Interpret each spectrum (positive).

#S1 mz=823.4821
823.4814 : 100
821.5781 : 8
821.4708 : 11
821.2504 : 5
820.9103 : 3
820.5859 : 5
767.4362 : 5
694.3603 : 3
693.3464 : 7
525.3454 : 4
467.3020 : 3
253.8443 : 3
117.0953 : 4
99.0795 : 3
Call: Best ion formula, uncertain: C42H72NaO14+. This scan alone may not settle the call. Retention 523 s.

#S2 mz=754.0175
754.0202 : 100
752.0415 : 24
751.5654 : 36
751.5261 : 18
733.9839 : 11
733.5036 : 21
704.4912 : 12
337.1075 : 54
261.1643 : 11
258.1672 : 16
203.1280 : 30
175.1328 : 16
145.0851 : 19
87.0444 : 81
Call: Small ions: 87.0444 C4H7O2+. Retention 523 s.

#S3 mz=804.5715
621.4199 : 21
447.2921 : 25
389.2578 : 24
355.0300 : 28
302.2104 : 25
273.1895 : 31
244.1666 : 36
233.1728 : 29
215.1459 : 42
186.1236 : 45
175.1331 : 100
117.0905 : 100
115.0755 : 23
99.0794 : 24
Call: Small ions: 117.0905 C6H13O2+, 115.0755 C6H11O2+. Retention 524 s.

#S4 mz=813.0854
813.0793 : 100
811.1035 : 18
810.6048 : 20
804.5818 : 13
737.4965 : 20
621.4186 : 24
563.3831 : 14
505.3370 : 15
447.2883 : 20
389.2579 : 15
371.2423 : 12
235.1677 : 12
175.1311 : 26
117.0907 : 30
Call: Small ions: 117.0907 C6H13O2+. Retention 524 s.

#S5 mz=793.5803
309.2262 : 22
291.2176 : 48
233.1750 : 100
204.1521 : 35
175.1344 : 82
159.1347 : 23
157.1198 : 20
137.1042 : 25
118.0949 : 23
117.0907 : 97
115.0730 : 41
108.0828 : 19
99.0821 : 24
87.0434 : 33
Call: Small ions: 117.0907 C6H13O2+, 87.0434 C4H7O2+. Retention 525 s.

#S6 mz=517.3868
517.3848 : 100 (precursor)
515.3577 : 24
515.2974 : 4
515.2457 : 2
514.4839 : 3
514.4234 : 3
469.3094 : 3
412.8107 : 3
251.1274 : 4 (C14H19O4+)
235.1334 : 3 (C14H19O3+)
234.1226 : 9
233.1164 : 41 (C14H17O3+)
195.1449 : 3
174.2244 : 3
Call: C30H54NaO5+; most likely C30H54O5 as [M+Na]+. No structure assigned. This scan alone may not settle the call. Estimated probability 0.81. Retention 526 s.

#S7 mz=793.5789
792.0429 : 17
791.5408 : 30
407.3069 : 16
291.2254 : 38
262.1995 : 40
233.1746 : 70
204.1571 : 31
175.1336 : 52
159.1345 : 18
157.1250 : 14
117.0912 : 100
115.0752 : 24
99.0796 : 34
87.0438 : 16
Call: Small ions: 117.0912 C6H13O2+, 115.0752 C6H11O2+, 87.0438 C4H7O2+. Retention 526 s.

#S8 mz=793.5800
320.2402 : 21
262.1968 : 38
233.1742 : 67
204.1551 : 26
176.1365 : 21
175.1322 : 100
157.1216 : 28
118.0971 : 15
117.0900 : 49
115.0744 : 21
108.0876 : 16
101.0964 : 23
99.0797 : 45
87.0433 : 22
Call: Small ions: 157.1216 C9H17O2+, 118.0971 C4H12N3O+, 101.0964 C6H13O+. Retention 526 s.

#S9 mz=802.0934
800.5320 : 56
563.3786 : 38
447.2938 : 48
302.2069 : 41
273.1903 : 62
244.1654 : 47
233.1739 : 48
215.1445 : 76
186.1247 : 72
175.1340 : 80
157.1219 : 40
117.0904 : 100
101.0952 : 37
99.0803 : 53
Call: Small ions: 157.1219 C9H17O2+, 117.0904 C6H13O2+, 99.0803 C6H11O+. Retention 528 s.

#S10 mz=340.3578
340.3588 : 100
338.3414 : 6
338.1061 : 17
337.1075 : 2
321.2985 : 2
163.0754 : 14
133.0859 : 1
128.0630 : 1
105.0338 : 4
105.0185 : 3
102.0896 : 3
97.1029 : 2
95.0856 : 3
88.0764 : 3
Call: Small ions: 133.0859 C6H13O3+, 105.0185 C3H5O4+, 95.0856 C7H11+. Retention 532 s.

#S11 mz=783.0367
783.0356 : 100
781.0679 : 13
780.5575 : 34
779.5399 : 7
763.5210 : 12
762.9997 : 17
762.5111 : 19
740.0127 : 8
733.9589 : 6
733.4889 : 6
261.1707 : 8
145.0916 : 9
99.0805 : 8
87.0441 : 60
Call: Small ions: 99.0805 C6H11O+, 87.0441 C4H7O2+. Retention 532 s.

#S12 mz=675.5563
375.2892 : 8 (C24H39O3+)
365.1367 : 30
359.2844 : 4
358.2827 : 28
357.2785 : 100 (C24H37O2+)
339.2690 : 5
337.1068 : 16
311.2734 : 3
284.2673 : 7
283.2628 : 38 (C18H35O2+)
265.2519 : 5 (C18H33O+)
247.2422 : 3
247.1677 : 4
133.1021 : 3
Call: Best ion formula, uncertain: C42H75O6+. Estimated probability 0.68. Retention 532 s.
Candidates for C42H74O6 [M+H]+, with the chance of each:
- 7% CCCCCCC(O)CCCCCCCCCCC(=O)OC1CCC2(C)C(CCC3C2CC(O)C2(C)C(C(C)CCC(=O)O)CCC32)C1 (in silico)
- 4% CCCCCCC(O)CCCCCCCCCCC(=O)OC1CCC2(C)C(C1)CC(O)C1C2CCC2(C)C(C(C)CCC(=O)O)CCC12 (in silico)
- 89% none of these

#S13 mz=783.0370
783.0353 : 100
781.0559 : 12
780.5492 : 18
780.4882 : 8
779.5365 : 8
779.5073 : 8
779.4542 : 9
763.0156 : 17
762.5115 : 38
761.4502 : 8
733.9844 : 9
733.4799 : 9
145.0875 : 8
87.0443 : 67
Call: Small ions: 87.0443 C4H7O2+. Retention 533 s.

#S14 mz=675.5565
376.2922 : 3
375.2895 : 9 (C24H39O3+)
365.1355 : 9
359.2882 : 3
358.2831 : 27
357.2792 : 100 (C24H37O2+)
339.2682 : 9 (C24H35O+)
337.1041 : 5
311.2730 : 3
284.2660 : 6
283.2630 : 31 (C18H35O2+)
265.2519 : 3
261.1847 : 3
161.1323 : 3
Call: C42H75O6+; most likely C42H74O6 as [M+H]+. No structure assigned. Estimated probability 0.89. Retention 533 s.
Candidates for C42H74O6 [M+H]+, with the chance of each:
- 8% CCCCCCC(O)CCCCCCCCCCC(=O)OC1CCC2(C)C(CCC3C2CC(O)C2(C)C(C(C)CCC(=O)O)CCC32)C1 (in silico)
- 6% CCCCCCC(O)CCCCCCCCCCC(=O)OC1CCC2(C)C(C1)CC(O)C1C2CCC2(C)C(C(C)CCC(=O)O)CCC12 (in silico)
- 86% none of these

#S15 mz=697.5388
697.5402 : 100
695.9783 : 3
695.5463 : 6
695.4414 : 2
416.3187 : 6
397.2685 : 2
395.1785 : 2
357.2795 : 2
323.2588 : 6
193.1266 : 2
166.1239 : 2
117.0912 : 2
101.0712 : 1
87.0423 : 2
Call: Best ion formula, uncertain: C42H74NaO6+. This ion alone may not settle the call. Retention 533 s.

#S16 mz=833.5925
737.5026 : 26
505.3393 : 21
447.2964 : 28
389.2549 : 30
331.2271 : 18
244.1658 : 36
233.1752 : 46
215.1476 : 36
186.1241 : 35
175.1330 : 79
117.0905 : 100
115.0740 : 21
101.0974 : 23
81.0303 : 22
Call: Small ions: 117.0905 C6H13O2+. Retention 534 s.

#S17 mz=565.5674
565.5665 : 100 (precursor)
563.4048 : 5
328.3424 : 6
327.3369 : 14 (C20H43N2O+)
311.3141 : 12
310.3096 : 66 (C20H40NO+)
309.3229 : 9
299.3049 : 15 (C18H39N2O+)
283.2836 : 12
282.2797 : 59
281.2954 : 13 (C18H37N2+)
186.1242 : 4
117.0903 : 5 (C6H13O2+)
81.0312 : 3
Call: [M+H]+ of C36H72N2O2; probably N-[2-(hexadecanoylamino)ethyl]octadecanamide, CCCCCCCCCCCCCCCCCC(=O)NCCNC(=O)CCCCCCCCCCCCCCC or a near isomer. Estimated probability 0.72. Retention 537 s.
Candidates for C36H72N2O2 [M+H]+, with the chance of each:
- 72% N-[2-(hexadecanoylamino)ethyl]octadecanamide, CCCCCCCCCCCCCCCCCC(=O)NCCNC(=O)CCCCCCCCCCCCCCC
- 28% none of these

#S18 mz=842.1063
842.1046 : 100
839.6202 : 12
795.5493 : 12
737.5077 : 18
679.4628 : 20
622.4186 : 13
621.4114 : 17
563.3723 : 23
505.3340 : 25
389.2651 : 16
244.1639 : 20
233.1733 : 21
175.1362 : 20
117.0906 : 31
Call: Small ions: 117.0906 C6H13O2+. Retention 537 s.

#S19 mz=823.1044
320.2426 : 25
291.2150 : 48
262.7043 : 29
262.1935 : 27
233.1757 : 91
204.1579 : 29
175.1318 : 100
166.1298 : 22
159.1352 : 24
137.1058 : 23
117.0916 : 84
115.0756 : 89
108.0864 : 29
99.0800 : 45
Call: Small ions: 115.0756 C6H11O2+, 99.0800 C6H11O+. Retention 537 s.

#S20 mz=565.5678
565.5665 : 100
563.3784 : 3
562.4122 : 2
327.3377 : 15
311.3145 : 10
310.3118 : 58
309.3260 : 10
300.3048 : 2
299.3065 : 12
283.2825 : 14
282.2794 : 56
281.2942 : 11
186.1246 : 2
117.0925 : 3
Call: Best ion formula, uncertain: C36H73N2O2+. This scan alone may not settle the call. Retention 538 s.

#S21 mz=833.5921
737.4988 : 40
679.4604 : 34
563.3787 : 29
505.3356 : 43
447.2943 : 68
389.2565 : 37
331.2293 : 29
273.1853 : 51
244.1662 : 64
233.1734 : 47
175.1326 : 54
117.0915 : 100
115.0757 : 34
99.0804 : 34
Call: Small ions: 115.0757 C6H11O2+, 99.0804 C6H11O+. Retention 538 s.

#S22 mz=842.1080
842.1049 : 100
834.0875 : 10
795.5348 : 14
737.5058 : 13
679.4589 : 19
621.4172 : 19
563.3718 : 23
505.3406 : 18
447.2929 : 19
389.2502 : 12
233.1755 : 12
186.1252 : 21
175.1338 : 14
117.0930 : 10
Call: Not annotated. Retention 538 s.

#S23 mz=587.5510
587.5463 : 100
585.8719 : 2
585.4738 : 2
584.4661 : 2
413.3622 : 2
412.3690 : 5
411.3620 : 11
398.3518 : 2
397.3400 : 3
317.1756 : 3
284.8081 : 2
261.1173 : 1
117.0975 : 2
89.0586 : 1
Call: No annotation. Retention 538 s.

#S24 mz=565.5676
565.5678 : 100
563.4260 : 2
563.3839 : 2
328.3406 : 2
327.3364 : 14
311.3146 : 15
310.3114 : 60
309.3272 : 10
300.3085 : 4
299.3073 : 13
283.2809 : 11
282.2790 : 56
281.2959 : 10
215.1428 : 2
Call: Composition C36H73N2O2+; not identified further. Retention 538 s.

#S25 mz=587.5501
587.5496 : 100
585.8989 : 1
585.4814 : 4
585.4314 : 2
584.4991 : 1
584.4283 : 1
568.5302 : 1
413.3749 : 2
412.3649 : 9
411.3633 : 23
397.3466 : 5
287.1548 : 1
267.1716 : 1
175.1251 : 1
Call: Best ion formula, uncertain: C36H72N2NaO2+. This ion alone may not settle the call. Retention 539 s.

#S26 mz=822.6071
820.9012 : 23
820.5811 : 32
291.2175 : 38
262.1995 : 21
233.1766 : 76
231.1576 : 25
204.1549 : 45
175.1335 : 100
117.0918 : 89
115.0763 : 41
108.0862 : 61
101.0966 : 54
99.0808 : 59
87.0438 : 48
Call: Small ions: 99.0808 C6H11O+, 87.0438 C4H7O2+. Retention 539 s.

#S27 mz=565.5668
565.5670 : 100 (precursor)
562.4169 : 3
328.3398 : 2
327.3369 : 12 (C20H43N2O+)
312.3175 : 2
311.3148 : 12
310.3105 : 57 (C20H40NO+)
309.3270 : 8
300.3097 : 3
299.3059 : 15 (C18H39N2O+)
283.2821 : 12
282.2796 : 62 (C18H36NO+)
281.2950 : 11 (C18H37N2+)
186.1226 : 1
Call: [M+H]+ of C36H72N2O2; probably N-[2-(hexadecanoylamino)ethyl]octadecanamide, CCCCCCCCCCCCCCCCCC(=O)NCCNC(=O)CCCCCCCCCCCCCCC or a near isomer. Likely class: Fatty Acyls. Estimated probability 0.73. Retention 539 s.
Candidates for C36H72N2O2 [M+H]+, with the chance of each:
- 73% N-[2-(hexadecanoylamino)ethyl]octadecanamide, CCCCCCCCCCCCCCCCCC(=O)NCCNC(=O)CCCCCCCCCCCCCCC
- 27% none of these

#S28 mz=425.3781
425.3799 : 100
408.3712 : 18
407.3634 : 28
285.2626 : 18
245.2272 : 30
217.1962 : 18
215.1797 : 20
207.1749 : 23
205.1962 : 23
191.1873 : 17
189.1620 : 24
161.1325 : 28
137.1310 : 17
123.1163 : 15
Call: Small ions: 161.1325 C12H17+, 123.1163 C9H15+. Retention 540 s.

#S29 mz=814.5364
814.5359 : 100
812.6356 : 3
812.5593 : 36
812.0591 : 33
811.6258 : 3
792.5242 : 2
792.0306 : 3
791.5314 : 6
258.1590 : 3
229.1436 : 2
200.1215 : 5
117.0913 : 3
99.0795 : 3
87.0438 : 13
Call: Small ions: 117.0913 C6H13O2+, 87.0438 C4H7O2+. Retention 541 s.

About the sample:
Organism: Homo sapiens
Mass spectrometer: maXis
Preparation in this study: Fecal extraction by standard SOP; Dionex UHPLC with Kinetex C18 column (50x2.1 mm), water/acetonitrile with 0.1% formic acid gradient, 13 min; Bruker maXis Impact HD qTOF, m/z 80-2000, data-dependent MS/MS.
Material: feces
Data set: Danone fermentation study
